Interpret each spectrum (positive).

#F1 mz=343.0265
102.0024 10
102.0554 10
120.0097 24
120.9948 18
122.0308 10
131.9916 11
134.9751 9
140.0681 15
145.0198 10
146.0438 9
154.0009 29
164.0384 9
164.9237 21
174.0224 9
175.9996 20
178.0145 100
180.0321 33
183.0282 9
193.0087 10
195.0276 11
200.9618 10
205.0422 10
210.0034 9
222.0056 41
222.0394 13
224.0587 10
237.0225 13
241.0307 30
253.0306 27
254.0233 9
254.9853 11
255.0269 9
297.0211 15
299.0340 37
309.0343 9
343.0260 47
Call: Ion formula probably C12H11N2O8S+. A better scan would help confirm this. tR 21 s.
Peak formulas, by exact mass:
102.0024 = C3H4NOS+
120.0097 = C3H6NO2S+
120.9948 = C3H5O3S+
134.9751 = C3H3O4S+
175.9996 = C5H6NO4S+
183.0282 = C8H7O5+
193.0087 = C4H5N2O7+
195.0276 = C9H7O5+
222.0056 = C6H8NO6S+
222.0394 = C10H8NO5+
237.0225 = C11H9O4S+
299.0340 = C11H11N2O6S+ loss of CO2
309.0343 = C12H9N2O8+ loss of H2S
343.0260 = C12H11N2O8S+ (precursor)
Structure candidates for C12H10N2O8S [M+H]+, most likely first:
Ranelic acid, N#Cc1c(N(CC(=O)O)CC(=O)O)sc(C(=O)O)c1CC(=O)O 29%
other 71%

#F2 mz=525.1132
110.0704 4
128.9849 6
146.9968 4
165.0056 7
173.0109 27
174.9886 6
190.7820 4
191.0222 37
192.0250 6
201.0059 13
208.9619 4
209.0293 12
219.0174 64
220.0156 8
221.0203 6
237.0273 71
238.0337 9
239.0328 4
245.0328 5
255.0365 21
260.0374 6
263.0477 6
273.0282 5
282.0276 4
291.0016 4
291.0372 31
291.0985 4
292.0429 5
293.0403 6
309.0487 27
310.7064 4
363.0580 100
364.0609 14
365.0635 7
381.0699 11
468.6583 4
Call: Mass differences fit C6H10O5 to 363.0580, C12H20O10 to 201.0059. tR 48 s.

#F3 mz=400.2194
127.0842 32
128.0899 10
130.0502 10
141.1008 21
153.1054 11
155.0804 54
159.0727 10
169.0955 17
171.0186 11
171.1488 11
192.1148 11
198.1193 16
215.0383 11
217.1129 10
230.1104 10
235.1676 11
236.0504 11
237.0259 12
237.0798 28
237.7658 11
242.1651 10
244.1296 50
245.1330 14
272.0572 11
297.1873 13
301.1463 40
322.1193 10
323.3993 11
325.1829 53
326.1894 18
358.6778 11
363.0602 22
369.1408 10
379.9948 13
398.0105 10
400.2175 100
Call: Ion formula probably C17H30N5O6+. A better scan would help confirm this. tR 49 s.
Peak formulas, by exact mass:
130.0502 = C5H8NO3+
141.1008 = C7H13N2O+
155.0804 = C7H11N2O2+
171.1488 = C9H19N2O+
215.0383 = C6H7N4O5+
237.0798 = C6H13N4O6+
242.1651 = C15H20N3+
244.1296 = C10H18N3O4+
325.1829 = C15H25N4O4+ loss of C2H5NO2
400.2175 = C17H30N5O6+ (precursor)
Structure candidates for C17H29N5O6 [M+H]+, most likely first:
CC(NC(=O)C1CCCN1C(=O)CNC(=O)C(N)C(C)C)C(=O)NCC(=O)O (in silico) 12%
other 88%

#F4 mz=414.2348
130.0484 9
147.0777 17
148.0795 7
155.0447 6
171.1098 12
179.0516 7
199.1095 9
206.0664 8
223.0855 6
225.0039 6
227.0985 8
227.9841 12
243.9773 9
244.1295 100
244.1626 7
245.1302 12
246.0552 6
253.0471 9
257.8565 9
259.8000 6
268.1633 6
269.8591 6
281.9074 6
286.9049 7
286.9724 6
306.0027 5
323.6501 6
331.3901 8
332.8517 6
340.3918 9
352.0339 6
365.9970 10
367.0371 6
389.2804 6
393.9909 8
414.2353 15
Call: Ion formula probably C18H32N5O6+. A better scan would help confirm this. tR 95 s.
Peak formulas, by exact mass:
147.0777 = C5H11N2O3+
155.0447 = C6H7N2O3+
223.0855 = C14H11N2O+
227.0985 = C5H15N4O6+
244.1295 = C10H18N3O4+
244.1626 = C11H22N3O3+
414.2353 = C18H32N5O6+ (precursor)
Structure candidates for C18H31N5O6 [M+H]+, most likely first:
CCC(C)C(NC(=O)CN)C(=O)N1CCCC1C(=O)NC(CCC(N)=O)C(=O)O (in silico) 7%
CC(C)CC(NC(=O)CN)C(=O)N1CCCC1C(=O)NC(CCC(N)=O)C(=O)O (in silico) 3%
other 90%

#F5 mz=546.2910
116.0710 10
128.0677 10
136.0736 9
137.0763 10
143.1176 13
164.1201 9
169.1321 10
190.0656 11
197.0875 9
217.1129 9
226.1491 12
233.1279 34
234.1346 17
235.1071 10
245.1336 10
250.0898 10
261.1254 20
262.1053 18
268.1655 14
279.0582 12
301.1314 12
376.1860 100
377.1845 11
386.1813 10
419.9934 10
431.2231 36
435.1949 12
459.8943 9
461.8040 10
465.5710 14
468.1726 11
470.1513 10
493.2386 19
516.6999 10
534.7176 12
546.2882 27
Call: Likely formula C27H39N5O7 ([M+H]+, ion C27H40N5O7+). Class: Polypeptides. A better scan would help confirm this. tR 205 s.
Peak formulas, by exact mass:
116.0710 = C5H10NO2+
143.1176 = C7H15N2O+
169.1321 = C9H17N2O+
190.0656 = C14H8N+
197.0875 = C4H13N4O5+
226.1491 = C6H20N5O4+
233.1279 = C13H17N2O2+
235.1071 = C12H15N2O3+
245.1336 = C19H17+
250.0898 = C9H16NO7+
268.1655 = C13H22N3O3+
279.0582 = C12H11N2O6+
301.1314 = C15H17N4O3+
377.1845 = C18H25N4O5+
431.2231 = C22H31N4O5+
435.1949 = C25H27N2O5+
493.2386 = C27H33N4O5+ loss of 2 H2O + NH3
546.2882 = C27H40N5O7+ (precursor)

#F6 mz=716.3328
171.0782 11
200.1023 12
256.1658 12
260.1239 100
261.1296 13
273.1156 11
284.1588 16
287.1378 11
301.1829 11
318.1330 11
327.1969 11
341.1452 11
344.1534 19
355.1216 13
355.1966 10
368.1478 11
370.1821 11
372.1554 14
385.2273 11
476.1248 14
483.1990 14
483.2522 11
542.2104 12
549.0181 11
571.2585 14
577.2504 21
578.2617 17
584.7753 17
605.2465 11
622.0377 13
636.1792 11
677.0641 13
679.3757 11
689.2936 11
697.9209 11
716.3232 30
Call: Tentative formulas, best first: C30H54NO18+ (score 0.18, explains 86%); C37H50NO13+ (score 0.09, explains 86%). tR 232 s.

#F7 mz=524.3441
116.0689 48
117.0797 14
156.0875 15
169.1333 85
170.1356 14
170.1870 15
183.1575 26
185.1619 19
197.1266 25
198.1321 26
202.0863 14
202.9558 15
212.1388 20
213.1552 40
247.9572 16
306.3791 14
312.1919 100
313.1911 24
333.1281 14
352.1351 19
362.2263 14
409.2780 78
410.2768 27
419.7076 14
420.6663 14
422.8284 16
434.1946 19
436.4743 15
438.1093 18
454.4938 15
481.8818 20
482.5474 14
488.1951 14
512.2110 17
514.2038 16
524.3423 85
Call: Likely formula C26H45N5O6 ([M+H]+, ion C26H46N5O6+). Class: Polypeptides. A better scan would help confirm this. tR 242 s.
Peak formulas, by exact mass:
156.0875 = C5H10N5O+
169.1333 = C9H17N2O+
198.1321 = C8H16N5O+
202.0863 = C12H12NO2+
212.1388 = C10H18N3O2+
312.1919 = C15H26N3O4+
362.2263 = C16H32N3O6+
409.2780 = C21H37N4O4+
524.3423 = C26H46N5O6+ (precursor)
Structure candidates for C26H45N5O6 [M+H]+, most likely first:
CC(C)CC(NC(=O)C(N)C(C)C)C(=O)N1CCCC1C(=O)NC(C(=O)N1CCCC1C(=O)O)C(C)C 11%
CCC(C)C(NC(=O)C(N)C(C)C)C(=O)N1CCCC1C(=O)NC(C(=O)N1CCCC1C(=O)O)C(C)C (in silico) 3%
other 86%

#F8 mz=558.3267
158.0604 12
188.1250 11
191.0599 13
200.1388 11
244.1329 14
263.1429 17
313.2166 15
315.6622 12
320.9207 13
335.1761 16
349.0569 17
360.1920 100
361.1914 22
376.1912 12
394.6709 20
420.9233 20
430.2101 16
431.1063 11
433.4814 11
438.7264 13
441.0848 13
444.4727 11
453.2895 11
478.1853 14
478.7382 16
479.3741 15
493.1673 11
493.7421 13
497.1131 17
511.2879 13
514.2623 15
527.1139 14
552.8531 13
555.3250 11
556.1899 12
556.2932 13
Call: Tentative formulas, best first: C35H44NO5+ (score 0.10, explains 45%). tR 258 s.

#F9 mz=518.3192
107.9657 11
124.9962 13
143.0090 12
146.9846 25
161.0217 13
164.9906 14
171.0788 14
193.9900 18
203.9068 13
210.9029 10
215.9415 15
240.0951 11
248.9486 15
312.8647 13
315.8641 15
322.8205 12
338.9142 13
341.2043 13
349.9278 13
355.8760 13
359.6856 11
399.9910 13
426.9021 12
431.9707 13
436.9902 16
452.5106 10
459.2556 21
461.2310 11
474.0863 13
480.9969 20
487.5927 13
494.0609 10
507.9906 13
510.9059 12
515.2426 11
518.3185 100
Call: Ion formula probably C24H50NNaO7P+. A better scan would help confirm this. Some main peaks are unassigned, so the spectrum may be mixed. tR 538 s.

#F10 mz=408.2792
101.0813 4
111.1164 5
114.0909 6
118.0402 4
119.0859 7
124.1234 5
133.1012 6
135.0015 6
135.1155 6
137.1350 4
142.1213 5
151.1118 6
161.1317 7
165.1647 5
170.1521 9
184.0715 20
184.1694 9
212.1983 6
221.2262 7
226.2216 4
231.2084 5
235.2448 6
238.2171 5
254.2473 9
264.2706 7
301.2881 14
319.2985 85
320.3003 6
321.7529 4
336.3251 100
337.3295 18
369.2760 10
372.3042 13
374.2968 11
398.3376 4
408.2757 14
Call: Fragments with one fitting formula: 165.1647 C12H21+, 111.1164 C8H15+. tR 780 s.

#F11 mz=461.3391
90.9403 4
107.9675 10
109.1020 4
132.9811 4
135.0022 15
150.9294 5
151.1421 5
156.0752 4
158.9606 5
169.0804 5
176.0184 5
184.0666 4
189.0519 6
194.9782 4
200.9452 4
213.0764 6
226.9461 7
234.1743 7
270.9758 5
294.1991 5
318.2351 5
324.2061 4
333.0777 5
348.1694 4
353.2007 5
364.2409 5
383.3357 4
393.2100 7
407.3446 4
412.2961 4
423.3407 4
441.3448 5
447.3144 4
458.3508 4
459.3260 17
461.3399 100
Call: Fragments with one fitting formula: 109.1020 C8H13+. tR 792 s.

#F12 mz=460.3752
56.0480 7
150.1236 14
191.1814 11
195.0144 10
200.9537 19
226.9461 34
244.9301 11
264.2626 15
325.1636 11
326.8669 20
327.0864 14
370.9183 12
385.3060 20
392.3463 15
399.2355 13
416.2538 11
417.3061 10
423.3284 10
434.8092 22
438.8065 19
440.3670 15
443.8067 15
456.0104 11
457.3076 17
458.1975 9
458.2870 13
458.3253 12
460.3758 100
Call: Mass differences fit HF to 440.3670. Fragments with one fitting formula: 56.0480 C3H6N+. tR 808 s.

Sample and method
Organism: Veillonella oral taxon 158
MS platform: maXis
Material: biofilm extract
Dataset: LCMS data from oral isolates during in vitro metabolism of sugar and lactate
